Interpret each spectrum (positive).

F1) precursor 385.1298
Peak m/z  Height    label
83.0494   3
93.0700   3
95.0857   5         C7H11+
97.0648   4         C6H9O+
99.0443   3
105.0699  3
109.0649  3
111.0804  3
123.0416  6         C5H8NaO2+
123.0802  4
137.0574  4         C6H10NaO2+
153.0906  3
165.0530  3
185.1154  3
197.0781  6         C8H14NaO4+ (C8H12O3S lost)
199.0943  3
202.9621  44        C4H4NaO6S+ (C12H22O lost)
220.9729  100       C4H6NaO7S+ (C12H20 lost)
237.1106  3
264.2331  4
282.2430  61
303.0518  11        C10H16NaO7S+ (C6H10 lost)
Interpretation: Likely Dicyclohexyl sulfosuccinate, O=C(CC(C(=O)OC1CCCCC1)S(=O)(=O)O)OC1CCCCC1 (C16H26O7S, [M+Na]+). Class: Fatty Acyls. (p = 0.79). RT 7.9 min.
Possible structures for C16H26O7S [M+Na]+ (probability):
  0.79 Dicyclohexyl sulfosuccinate, O=C(CC(C(=O)OC1CCCCC1)S(=O)(=O)O)OC1CCCCC1
  0.21 something else

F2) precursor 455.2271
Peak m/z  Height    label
81.0700   1         C6H9+
89.0601   1         C4H9O2+
97.1012   2         C7H13+
101.0596  1         C5H9O2+
123.0417  2         C5H8NaO2+
125.0589  1         C7H9O2+
125.0959  4         C8H13O+
171.1020  1         C9H15O3+
185.1157  1         C8H18NaO3+
189.1117  4         C9H17O4+
210.1851  2
211.0942  17        C9H16NaO4+
211.1884  2
221.9247  1
245.1383  3         C12H21O5+
267.1204  14        C12H20NaO5+ (C9H16O4 lost)
293.1884  1
330.2403  1
348.2486  1
352.2834  2
419.2420  3
455.2242  100       C21H36NaO9+ precursor
Interpretation: Ion formula probably C21H36NaO9+. RT 7.9 min.

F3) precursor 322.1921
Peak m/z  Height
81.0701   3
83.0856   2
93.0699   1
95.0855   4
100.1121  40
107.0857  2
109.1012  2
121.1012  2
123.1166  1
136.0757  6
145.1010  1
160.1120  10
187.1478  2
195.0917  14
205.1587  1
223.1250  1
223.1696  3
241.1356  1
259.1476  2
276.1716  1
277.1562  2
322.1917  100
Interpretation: Formula candidates: C20H24N3O+ (score 0.24, explains 82%). By mass alone: 160.1120 C11H14N+, 136.0757 C8H10NO+, 100.1121 C6H14N+, 95.0855 C7H11+, 81.0701 C6H9+. RT 7.9 min.

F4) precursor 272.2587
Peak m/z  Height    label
81.0701   1         C6H9+ (C10H25NO2 lost)
87.0442   17        C4H7O2+ (C12H27N lost)
91.0543   1         C7H7+ (C9H27NO2 lost)
93.0699   2         C7H9+ (C9H25NO2 lost)
95.0856   1         C7H11+ (C9H23NO2 lost)
101.0597  1         C5H9O2+ (C11H25N lost)
107.0855  1
109.1014  1
114.0914  1
119.0858  1
121.1019  1
132.1021  1         C6H14NO2+ (C10H20 lost)
133.1012  1
186.2216  18        C12H28N+ (C4H6O2 lost)
192.9105  1
216.1389  1
228.1953  1
248.9023  1
272.2589  100       C16H34NO2+ precursor
Interpretation: Likely 3-carboxypropyl-decyl-dimethylazanium, CCCCCCCCCC[N+](C)(C)CCCC(=O)O or a close isomer (C16H34NO2, [M]+). (p = 0.75). RT 7.9 min.
Possible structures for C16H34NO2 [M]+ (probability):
  0.75 3-carboxypropyl-decyl-dimethylazanium, CCCCCCCCCC[N+](C)(C)CCCC(=O)O
  0.25 something else

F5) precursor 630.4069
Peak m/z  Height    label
85.0650   2
89.0597   28        C4H9O2+
93.0699   3
97.0652   2
107.0855  3
115.0756  3
133.0858  17        C6H13O3+
135.1167  3
146.1352  2
177.1128  4
196.2056  3
243.1592  100       C13H23O4+
243.1840  5
287.1857  11        C15H27O5+
331.2109  10        C17H31O6+
375.2373  5
630.4085  5         C29H60NO13+ precursor
Interpretation: Ion C29H60NO13+, likely [M+NH4]+ of C29H56O13; structure open. (p = 0.87). RT 7.9 min.
Possible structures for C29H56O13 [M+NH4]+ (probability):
  0.09 O=C(O)CCCCCCCCCC(=O)OCCOCCOCCOCCOCCOCCOCCOCCOCCO (in silico)
  0.03 O=C(CCCCCCCCCC(=O)OCCOCCOCCOCCOCCO)OCCOCCOCCOCCO (in silico)
  0.88 something else

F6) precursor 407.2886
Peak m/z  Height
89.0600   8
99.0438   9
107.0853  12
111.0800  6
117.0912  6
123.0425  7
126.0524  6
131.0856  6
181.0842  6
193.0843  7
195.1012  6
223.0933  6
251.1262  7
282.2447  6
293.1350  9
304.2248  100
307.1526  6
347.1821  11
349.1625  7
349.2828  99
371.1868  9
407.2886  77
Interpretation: By mass alone: 131.0856 C10H11+, 117.0912 C6H13O2+, 107.0853 C8H11+, 99.0438 C5H7O2+, 89.0600 C4H9O2+. RT 7.9 min.

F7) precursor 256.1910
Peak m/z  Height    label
81.0700   20        C6H9+ (C8H17NO3 lost)
83.0856   14        C6H11+ (C8H15NO3 lost)
95.0855   18        C7H11+ (C7H15NO3 lost)
97.0648   9         C6H9O+ (C8H17NO2 lost)
97.1012   14        C7H13+ (C7H13NO3 lost)
107.0854  15        C8H11+ (C6H15NO3 lost)
109.1012  9         C8H13+ (C6H13NO3 lost)
111.0804  7         C7H11O+ (C7H15NO2 lost)
121.1013  9         C9H13+ (C5H13NO3 lost)
125.0962  10        C8H13O+ (C6H13NO2 lost)
163.1481  42        C12H19+ (C2H7NO3 lost)
172.9556  21
173.1324  20        C13H17+ (CH9NO3 lost)
181.1586  27        C12H21O+ (C2H5NO2 lost)
192.1750  7         C13H22N+ (CH2O2 + H2O lost)
210.1853  9         C13H24NO+ (CH2O2 lost)
212.9893  9
227.1641  15        C13H23O3+ (CH3N lost)
232.9280  14
236.0985  7
238.1802  62        C14H24NO2+ (H2O lost)
245.1747  100
Interpretation: Ion formula C14H26NO3+; adduct and structure open. (p = 1.00). RT 8.0 min.

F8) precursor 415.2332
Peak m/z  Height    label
76.0759   8
79.0544   6         C6H7+
81.0700   8         C6H9+
83.0857   18        C6H11+
89.0598   7         C4H9O2+
93.0700   6         C7H9+
97.1013   62        C7H13+
107.0856  14        C8H11+
125.0961  71        C8H13O+
133.0858  5         C6H13O3+
135.0803  8         C9H11O+
143.1068  5         C8H15O2+
153.0913  9         C9H13O2+
171.1016  10        C9H15O3+
189.1121  44        C9H17O4+
227.1277  41        C12H19O4+ (C9H16O4 lost)
294.2793  24
298.2365  8
312.2570  4
312.2896  100
397.2248  16
415.2327  41        C21H35O8+ precursor
Interpretation: Ion C21H35O8+, likely [M+H]+ of C21H34O8; structure open. (p = 0.76). RT 8.0 min.

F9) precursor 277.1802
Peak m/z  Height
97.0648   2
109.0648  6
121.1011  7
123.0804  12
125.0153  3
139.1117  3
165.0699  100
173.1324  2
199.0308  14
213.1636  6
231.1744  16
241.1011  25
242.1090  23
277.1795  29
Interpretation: Ion formula probably C17H25O3+. Some main peaks are unassigned, so the spectrum may be mixed. RT 8.0 min.

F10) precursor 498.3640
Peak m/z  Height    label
87.0442   6         C4H7O2+
89.0598   13        C4H9O2+
93.0701   7         C7H9+
95.0855   7         C7H11+
97.0649   20        C6H9O+
99.0442   8         C5H7O2+
101.0965  5         C6H13O+
107.0852  5         C8H11+
115.0755  100       C6H11O2+
117.0911  77        C6H13O2+
123.0804  7         C8H11O+
133.0861  7         C6H13O3+
133.1015  4
145.1008  4         C11H13+
153.0912  5         C9H13O2+
165.0912  5         C10H13O2+
173.1173  6         C9H17O3+
175.1327  31        C9H19O3+
215.1271  4
229.1434  24        C12H21O4+
231.1598  4         C12H23O4+
233.1747  10        C12H25O4+
Interpretation: Ion C24H52NO9+, likely [M+NH4]+ of C24H48O9; structure open. (p = 0.89). RT 8.0 min.

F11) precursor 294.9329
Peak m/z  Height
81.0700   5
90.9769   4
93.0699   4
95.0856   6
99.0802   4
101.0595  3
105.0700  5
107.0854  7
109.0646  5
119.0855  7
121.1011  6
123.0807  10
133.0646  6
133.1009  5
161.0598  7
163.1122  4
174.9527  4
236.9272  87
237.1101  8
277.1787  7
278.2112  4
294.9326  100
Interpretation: By mass alone: 81.0700 C6H9+. RT 8.1 min.

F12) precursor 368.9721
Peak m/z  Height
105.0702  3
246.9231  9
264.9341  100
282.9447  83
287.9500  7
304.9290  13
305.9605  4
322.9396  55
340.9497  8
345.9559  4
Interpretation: Likely inorganic or metal-containing ion. (p = 0.65). RT 8.1 min.

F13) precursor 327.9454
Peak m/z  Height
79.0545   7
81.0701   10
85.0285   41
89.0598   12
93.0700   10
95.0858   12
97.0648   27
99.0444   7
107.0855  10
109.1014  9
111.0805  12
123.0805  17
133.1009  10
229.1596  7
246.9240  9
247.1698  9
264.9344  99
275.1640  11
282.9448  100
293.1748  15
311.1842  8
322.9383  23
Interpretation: By mass alone: 123.0805 C8H11O+, 111.0805 C7H11O+, 109.1014 C8H13+, 107.0855 C8H11+, 99.0444 C5H7O2+, 97.0648 C6H9O+, 95.0858 C7H11+, 93.0700 C7H9+, 89.0598 C4H9O2+, 85.0285 C4H5O2+, 81.0701 C6H9+, 79.0545 C6H7+. RT 8.1 min.

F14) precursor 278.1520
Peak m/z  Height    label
81.0700   22        C6H9+ (C8H16KNO2 lost)
83.0857   19        C6H11+ (C8H14KNO2 lost)
85.0650   13        C5H9O+ (C9H16KNO lost)
95.0494   14        C6H7O+ (C8H18KNO lost)
95.0853   40        C7H11+ (C7H14KNO2 lost)
97.0649   26        C6H9O+ (C8H16KNO lost)
105.0700  15        C8H9+ (C6H16KNO2 lost)
107.0855  14        C8H11+ (C6H14KNO2 lost)
113.0596  100       C6H9O2+ (C8H16KN lost)
119.0855  20        C9H11+ (C5H14KNO2 lost)
137.1326  14        C10H17+ (C4H8KNO2 lost)
161.1325  64        C12H17+ (C2H8KNO2 lost)
165.0696  27
166.0732  68
166.0865  25
179.1431  30        C12H19O+ (C2H6KNO lost)
197.1089  49
215.1198  69        C13H20K+ (CH5NO2 lost)
233.1314  12
242.1047  19
243.1144  26        C14H20KO+ (H2O + NH3 lost)
278.1490  18        C14H25KNO2+ precursor
Interpretation: Ion formula probably C14H25KNO2+. Another ion of the same compound would help confirm this. (p = 0.87). RT 8.1 min.

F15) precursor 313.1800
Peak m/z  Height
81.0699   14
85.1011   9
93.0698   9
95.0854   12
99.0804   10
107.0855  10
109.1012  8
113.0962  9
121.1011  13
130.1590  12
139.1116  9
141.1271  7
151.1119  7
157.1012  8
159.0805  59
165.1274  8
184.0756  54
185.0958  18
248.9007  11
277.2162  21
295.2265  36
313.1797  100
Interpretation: By mass alone: 165.1274 C11H17O+, 157.1012 C12H13+, 151.1119 C10H15O+, 139.1116 C9H15O+, 130.1590 C8H20N+, 121.1011 C9H13+, 113.0962 C7H13O+, 109.1012 C8H13+, 107.0855 C8H11+, 99.0804 C6H11O+, 95.0854 C7H11+, 93.0698 C7H9+, 85.1011 C6H13+, 81.0699 C6H9+. RT 8.1 min.

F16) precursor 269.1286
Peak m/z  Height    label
79.0545   3
81.0700   5         C6H9+ (C10H8N2O2 lost)
91.0541   2
93.0698   3
95.0490   6         C6H7O+ (C10H10N2O lost)
95.0855   6         C7H11+ (C9H6N2O2 lost)
97.0649   4
105.0699  100       C8H9+ (C8H8N2O2 lost)
107.0855  4         C8H11+ (C8H6N2O2 lost)
109.1012  4         C8H13+ (C8H4N2O2 lost)
111.0441  4
120.0444  20        C7H6NO+ (C9H11NO lost)
121.1014  4
122.0965  7         C8H12N+ (C8H5NO2 lost)
123.0803  3
135.1172  3
166.0501  3
172.9562  3
187.1483  3
233.1543  3
251.1823  26
269.1292  42        C16H17N2O2+ precursor
Interpretation: Ion C16H17N2O2+, likely [M+H]+ of C16H16N2O2; structure open. (p = 0.87). RT 8.1 min.
Possible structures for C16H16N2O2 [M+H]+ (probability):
  0.43 2-hydroxyimino-2-phenyl-N-(2-phenylethyl)acetamide, O=C(NCCc1ccccc1)C(=NO)c1ccccc1
  0.57 something else

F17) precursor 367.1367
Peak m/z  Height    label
81.0700   2         C6H9+
93.0698   3         C7H9+
95.0855   2         C7H11+
99.0443   2         C5H7O2+
101.0596  2         C5H9O2+
107.0854  2         C8H11+
109.0649  2         C7H9O+
111.0806  1         C7H11O+
113.0598  2         C6H9O2+
121.1015  2         C9H13+
123.0415  4         C5H8NaO2+
123.0806  3         C8H11O+
140.0682  21
145.1003  2         C11H13+
176.9500  2
179.0685  2         C8H12NaO3+ (C8H12O5 lost)
181.0835  2         C8H14NaO3+ (C8H10O5 lost)
195.0628  21        C8H12NaO4+ (C8H12O4 lost)
237.1106  2         C11H18NaO4+ (C5H6O4 lost)
279.1570  2         C14H24NaO4+ (C2O4 lost)
281.0995  28        C12H18NaO6+ (C4H6O2 lost)
367.1361  100       C16H24NaO8+ precursor
Interpretation: Ion formula probably C16H24NaO8+. (p = 0.88). RT 8.2 min.

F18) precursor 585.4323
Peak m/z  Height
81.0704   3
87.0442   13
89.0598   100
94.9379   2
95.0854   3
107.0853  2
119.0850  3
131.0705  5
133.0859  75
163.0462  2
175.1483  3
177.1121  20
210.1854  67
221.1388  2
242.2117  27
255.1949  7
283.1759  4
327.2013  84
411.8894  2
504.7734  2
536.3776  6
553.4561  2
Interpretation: By mass alone: 133.0859 C6H13O3+, 131.0705 C6H11O3+, 89.0598 C4H9O2+, 87.0442 C4H7O2+. RT 8.2 min.

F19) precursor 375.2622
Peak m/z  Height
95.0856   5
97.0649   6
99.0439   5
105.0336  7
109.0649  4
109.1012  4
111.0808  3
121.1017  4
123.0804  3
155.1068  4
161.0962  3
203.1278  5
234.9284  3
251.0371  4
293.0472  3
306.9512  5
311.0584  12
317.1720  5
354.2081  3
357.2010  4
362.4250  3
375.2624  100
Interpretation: By mass alone: 155.1068 C9H15O2+, 123.0804 C8H11O+, 121.1017 C9H13+, 111.0808 C7H11O+, 109.1012 C8H13+, 109.0649 C7H9O+, 99.0439 C5H7O2+, 97.0649 C6H9O+, 95.0856 C7H11+. RT 8.2 min.

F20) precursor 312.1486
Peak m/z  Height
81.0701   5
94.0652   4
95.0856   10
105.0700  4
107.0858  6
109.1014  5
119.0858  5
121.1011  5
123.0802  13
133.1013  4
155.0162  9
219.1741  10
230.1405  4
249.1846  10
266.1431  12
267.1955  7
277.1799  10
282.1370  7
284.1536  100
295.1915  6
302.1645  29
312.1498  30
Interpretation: Losses from the precursor: CO to 284.1536, CH2O2 to 266.1431. By mass alone: 123.0802 C8H11O+, 119.0858 C9H11+, 107.0858 C8H11+, 95.0856 C7H11+. RT 8.2 min.

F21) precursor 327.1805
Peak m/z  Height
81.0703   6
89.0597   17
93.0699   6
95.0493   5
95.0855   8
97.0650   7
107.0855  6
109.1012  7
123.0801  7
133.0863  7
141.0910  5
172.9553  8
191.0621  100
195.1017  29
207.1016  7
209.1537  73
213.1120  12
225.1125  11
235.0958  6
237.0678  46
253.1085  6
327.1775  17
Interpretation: By mass alone: 141.0910 C8H13O2+, 133.0863 C6H13O3+, 109.1012 C8H13+, 107.0855 C8H11+, 97.0650 C6H9O+, 95.0855 C7H11+, 95.0493 C6H7O+, 93.0699 C7H9+, 89.0597 C4H9O2+, 81.0703 C6H9+. RT 8.2 min.

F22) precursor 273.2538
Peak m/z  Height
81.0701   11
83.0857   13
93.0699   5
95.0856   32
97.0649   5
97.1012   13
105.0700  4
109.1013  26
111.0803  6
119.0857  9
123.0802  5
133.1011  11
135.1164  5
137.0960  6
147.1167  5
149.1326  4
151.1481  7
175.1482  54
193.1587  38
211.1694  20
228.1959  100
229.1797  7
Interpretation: Formula candidates: C15H33N2O2+ (score 0.12, explains 70%). Losses from the precursor: C2H7N to 228.1959. By mass alone: 151.1481 C11H19+, 109.1013 C8H13+, 97.1012 C7H13+, 95.0856 C7H11+, 83.0857 C6H11+, 81.0701 C6H9+. RT 8.2 min.

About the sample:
Acquired on: Q Exactive
Run type: blank
Study: DOM - Patagonia Fjord
MassIVE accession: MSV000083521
